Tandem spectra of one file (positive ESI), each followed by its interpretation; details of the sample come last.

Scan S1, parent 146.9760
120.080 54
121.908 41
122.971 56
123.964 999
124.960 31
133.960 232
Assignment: Likely inorganic or metal-containing ion. Confidence 0.80. It comes off at 629 s.

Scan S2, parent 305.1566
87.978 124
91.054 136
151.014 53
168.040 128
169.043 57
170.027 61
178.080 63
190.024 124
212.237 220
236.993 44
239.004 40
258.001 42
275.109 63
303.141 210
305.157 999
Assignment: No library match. No formula scored well. Fragments with one fitting formula: 168.040 C6H6N3O3+, 91.054 C7H7+. Commonly read as 91.054 (benzyl or tropylium), though other structures fit. It comes off at 630 s.

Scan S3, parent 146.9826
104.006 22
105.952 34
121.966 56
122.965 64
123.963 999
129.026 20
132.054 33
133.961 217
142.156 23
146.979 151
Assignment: Likely inorganic or metal-containing ion. Confidence 0.80. It comes off at 628 s.

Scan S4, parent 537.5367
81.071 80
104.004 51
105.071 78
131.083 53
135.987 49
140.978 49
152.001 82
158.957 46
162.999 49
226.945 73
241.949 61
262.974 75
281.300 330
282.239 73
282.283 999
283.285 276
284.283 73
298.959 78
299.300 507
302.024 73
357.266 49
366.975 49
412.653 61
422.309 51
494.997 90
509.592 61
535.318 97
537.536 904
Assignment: Composition C34H69N2O2+; not identified further. A better scan would help confirm this. Much of the strong signal is not assigned to this ion. It comes off at 628 s.

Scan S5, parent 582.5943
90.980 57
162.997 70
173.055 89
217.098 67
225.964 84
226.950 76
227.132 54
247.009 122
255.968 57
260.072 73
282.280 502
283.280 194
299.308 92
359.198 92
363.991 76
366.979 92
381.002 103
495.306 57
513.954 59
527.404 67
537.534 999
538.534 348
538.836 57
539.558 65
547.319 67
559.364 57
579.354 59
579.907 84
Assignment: Best ion formula, uncertain: C36H76N3O2+. A better scan would help confirm this. Confidence 0.69. It comes off at 629 s.
Ranked candidates for C36H72N2O2 [M+NH4]+: N-[2-(hexadecanoylamino)ethyl]octadecanamide, CCCCCCCCCCCCCCCCCC(=O)NCCNC(=O)CCCCCCCCCCCCCCC (0.30) | other (0.70)
Peak formulas, by exact mass: 282.280 C18H36NO+ | 537.534 C34H69N2O2+ loss of C2H7N

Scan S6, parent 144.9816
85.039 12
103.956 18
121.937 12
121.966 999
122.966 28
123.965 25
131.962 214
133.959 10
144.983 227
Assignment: Likely inorganic or metal-containing ion. Confidence 0.80. It comes off at 627 s.

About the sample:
Source: Homo sapiens
Mass spectrometer: maXis
Study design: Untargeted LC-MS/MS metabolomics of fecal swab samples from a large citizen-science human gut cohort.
Clinical group: healthy
Material: feces
Extract: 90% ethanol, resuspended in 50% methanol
Study: AmericanGut3K dataset
Keywords: Fecal
Repository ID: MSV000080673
